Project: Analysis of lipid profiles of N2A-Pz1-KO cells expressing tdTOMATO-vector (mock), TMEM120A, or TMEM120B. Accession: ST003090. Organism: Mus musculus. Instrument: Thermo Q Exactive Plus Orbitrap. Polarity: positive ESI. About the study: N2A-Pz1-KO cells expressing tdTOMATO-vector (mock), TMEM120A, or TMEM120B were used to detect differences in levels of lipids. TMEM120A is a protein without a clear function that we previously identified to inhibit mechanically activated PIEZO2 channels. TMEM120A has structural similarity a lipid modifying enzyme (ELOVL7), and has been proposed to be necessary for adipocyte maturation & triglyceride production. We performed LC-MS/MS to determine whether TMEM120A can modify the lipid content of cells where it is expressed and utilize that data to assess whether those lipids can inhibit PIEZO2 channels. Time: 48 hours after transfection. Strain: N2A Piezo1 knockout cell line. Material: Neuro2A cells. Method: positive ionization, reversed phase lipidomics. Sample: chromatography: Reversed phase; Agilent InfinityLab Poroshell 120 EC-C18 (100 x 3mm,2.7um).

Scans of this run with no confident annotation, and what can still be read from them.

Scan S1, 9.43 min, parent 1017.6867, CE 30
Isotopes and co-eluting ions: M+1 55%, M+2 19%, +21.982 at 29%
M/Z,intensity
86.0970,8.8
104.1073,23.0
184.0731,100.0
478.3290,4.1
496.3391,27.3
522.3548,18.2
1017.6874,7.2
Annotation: Fragments with one fitting formula: 104.1073 C5H14NO+, 86.0970 C5H12N+. Possible markers: 104.1073 (choline).

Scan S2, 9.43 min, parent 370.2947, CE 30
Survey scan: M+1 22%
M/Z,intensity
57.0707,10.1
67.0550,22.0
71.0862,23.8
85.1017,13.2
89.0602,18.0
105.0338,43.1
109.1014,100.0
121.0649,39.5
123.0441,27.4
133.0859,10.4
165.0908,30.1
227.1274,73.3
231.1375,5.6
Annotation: C21H40NO4+; most likely C21H36O4 as [M+NH4]+. No structure assigned.
Peaks:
  227.1274 = C12H19O4+
  165.0908 = C10H13O2+
  123.0441 = C7H7O2+
  121.0649 = C8H9O+
  109.1014 = C8H13+
  105.0338 = C7H5O+
  85.1017 = C6H13+
  71.0862 = C5H11+
  67.0550 = C5H7+
  57.0707 = C4H9+
Ranked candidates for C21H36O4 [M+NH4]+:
  CCCCCCC(C)(C)c1ccc(OCCOCCOCCO)cc1: 0.25
  2-[2-[2-(4-nonylphenoxy)ethoxy]ethoxy]ethanol, CCCCCCCCCc1ccc(OCCOCCOCCO)cc1: 0.10
  none of these: 0.65

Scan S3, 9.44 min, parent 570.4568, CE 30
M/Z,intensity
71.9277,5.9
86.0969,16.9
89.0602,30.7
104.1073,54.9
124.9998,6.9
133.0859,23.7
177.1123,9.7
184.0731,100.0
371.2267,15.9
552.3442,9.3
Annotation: Fragments with one fitting formula: 133.0859 C6H13O3+, 104.1073 C5H14NO+, 89.0602 C4H9O2+, 86.0969 C5H12N+. Possible markers: 133.0859 (polyethylene glycol unit), 104.1073 (choline), 89.0602 (polyethylene glycol unit). The spectrum may be mixed.

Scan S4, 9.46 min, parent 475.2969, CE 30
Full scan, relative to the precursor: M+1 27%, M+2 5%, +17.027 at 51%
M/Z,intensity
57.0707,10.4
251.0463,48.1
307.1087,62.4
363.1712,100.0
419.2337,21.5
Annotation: Ion formula C28H44O4P+; adduct and structure open.

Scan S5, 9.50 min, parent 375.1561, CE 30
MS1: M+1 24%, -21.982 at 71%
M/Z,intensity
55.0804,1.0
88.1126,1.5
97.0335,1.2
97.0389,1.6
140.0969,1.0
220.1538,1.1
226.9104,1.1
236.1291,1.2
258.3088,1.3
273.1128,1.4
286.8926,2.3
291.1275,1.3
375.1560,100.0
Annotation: Ion formula C22H24NaO4+; adduct and structure open. Another ion of the same compound would help confirm this.

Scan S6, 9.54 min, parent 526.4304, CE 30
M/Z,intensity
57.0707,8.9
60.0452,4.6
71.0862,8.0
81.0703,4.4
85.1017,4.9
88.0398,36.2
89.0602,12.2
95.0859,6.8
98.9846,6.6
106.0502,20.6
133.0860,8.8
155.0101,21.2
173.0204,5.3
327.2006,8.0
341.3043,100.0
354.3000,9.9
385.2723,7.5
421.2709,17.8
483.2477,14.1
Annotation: Tentative composition C27H60NO8+. This spectrum alone may not be enough to confirm it. Some main peaks are unassigned, so the spectrum may be mixed. The spectrum may be mixed.

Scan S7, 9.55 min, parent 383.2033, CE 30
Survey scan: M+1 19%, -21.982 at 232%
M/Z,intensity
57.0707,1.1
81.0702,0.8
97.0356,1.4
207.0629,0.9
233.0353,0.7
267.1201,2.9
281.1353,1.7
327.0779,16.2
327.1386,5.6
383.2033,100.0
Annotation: Ion formula C18H32NaO7+; adduct and structure open. Another ion of the same compound would help confirm this.

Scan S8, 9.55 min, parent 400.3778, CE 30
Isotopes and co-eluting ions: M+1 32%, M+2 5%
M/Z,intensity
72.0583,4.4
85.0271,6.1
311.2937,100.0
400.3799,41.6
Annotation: Ion formula C24H50NO3+; adduct and structure open. This scan alone may not settle the call.

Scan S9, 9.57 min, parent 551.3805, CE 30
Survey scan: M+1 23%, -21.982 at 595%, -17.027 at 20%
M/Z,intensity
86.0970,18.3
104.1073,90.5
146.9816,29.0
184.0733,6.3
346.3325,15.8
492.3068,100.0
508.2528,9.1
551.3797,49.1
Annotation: Fragments with one fitting formula: 104.1073 C5H14NO+, 86.0970 C5H12N+. Possible markers: 104.1073 (choline).

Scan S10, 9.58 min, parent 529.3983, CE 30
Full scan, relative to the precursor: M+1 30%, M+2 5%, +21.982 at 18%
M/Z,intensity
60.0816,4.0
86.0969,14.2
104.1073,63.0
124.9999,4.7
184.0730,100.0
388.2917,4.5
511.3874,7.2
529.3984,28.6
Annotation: Ranked ion formulas (unconfirmed): C32H53N2O4+ 0.70. Top candidate: [M+H]+ of C32H52N2O4. If C32H53N2O4+: main product ions: 104.1073 C5H14NO+, 86.0969 C5H12N+, 60.0816 C3H10N+.

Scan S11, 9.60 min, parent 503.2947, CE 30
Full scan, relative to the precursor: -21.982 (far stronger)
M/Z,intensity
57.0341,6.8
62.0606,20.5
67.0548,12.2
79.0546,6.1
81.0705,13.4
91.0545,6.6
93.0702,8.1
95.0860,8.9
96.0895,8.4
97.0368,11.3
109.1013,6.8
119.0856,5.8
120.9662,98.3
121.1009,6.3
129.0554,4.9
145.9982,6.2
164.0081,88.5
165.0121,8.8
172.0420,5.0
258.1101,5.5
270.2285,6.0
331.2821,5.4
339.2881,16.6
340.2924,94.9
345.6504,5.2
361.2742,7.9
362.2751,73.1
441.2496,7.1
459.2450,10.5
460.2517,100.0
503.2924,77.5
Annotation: Tentative composition C23H46NNaO7P+. What was isolated is the M+1 isotope of that ion.

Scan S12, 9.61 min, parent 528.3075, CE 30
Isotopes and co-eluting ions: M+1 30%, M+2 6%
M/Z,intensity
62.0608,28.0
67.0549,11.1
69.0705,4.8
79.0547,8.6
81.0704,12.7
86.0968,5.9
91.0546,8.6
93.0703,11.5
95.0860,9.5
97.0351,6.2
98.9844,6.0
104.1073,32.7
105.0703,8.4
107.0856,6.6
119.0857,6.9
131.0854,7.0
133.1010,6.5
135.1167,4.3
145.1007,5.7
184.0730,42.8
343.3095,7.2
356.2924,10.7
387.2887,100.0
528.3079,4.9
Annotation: Tentative composition C27H47NO7P+.
Peaks:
  528.3079 = C27H47NO7P+ (precursor)
  184.0730 = C5H15NO4P+
  145.1007 = C11H13+
  135.1167 = C10H15+
  133.1010 = C10H13+
  131.0854 = C10H11+
  119.0857 = C9H11+
  107.0856 = C8H11+
  105.0703 = C8H9+
  104.1073 = C5H14NO+
  98.9844 = H4O4P+
  95.0860 = C7H11+
  93.0703 = C7H9+
  91.0546 = C7H7+
  86.0968 = C5H12N+
  81.0704 = C6H9+
  79.0547 = C6H7+
  69.0705 = C5H9+
  67.0549 = C5H7+
  62.0608 = C2H8NO+

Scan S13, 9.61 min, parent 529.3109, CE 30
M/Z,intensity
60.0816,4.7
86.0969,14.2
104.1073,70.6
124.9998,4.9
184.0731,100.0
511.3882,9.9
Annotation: Likely the lipid LPE 22:5 (C27H46NO7P, [M+H]+). What was isolated is the M+1 isotope of that ion. The spectrum may be mixed.

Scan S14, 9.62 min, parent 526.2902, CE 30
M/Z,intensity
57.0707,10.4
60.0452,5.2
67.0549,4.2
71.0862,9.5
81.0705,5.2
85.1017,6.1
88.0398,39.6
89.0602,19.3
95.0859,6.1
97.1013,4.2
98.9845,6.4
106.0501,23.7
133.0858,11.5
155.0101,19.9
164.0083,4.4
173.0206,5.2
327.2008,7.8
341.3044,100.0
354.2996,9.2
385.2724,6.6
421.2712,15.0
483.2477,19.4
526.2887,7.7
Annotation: Tentative composition C25H46NNaO7P+. Class: Glycerophospholipids. This scan alone may not settle the call. The spectrum may be mixed.
Peaks:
  526.2887 = C25H46NNaO7P+ (precursor)
  354.2996 = C19H41NNaO3+
  164.0083 = C2H8NNaO4P+
  106.0501 = C3H8NO3+
  97.1013 = C7H13+
  95.0859 = C7H11+
  88.0398 = C3H6NO2+
  85.1017 = C6H13+
  81.0705 = C6H9+
  71.0862 = C5H11+
  67.0549 = C5H7+
  60.0452 = C2H6NO+
  57.0707 = C4H9+

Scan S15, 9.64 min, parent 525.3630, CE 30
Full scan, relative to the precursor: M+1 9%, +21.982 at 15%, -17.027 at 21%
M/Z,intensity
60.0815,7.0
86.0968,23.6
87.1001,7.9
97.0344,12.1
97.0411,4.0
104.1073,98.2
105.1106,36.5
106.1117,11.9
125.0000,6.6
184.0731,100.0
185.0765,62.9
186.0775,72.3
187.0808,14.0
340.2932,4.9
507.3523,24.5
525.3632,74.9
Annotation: Fragments with one fitting formula: 104.1073 C5H14NO+, 86.0968 C5H12N+. Possible markers: 104.1073 (choline).

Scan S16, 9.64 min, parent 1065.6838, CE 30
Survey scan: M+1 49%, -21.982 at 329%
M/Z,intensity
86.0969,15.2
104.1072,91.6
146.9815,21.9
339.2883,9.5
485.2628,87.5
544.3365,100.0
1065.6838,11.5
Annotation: Ion formula C52H104N2NaO14P2+; adduct and structure open. Class: Glycerophospholipids.
Peaks:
  1065.6838 = C52H104N2NaO14P2+ (precursor)
  339.2883 = C19H40NaO3+
  146.9815 = C2H5NaO4P+
  104.1072 = C5H14NO+
  86.0969 = C5H12N+
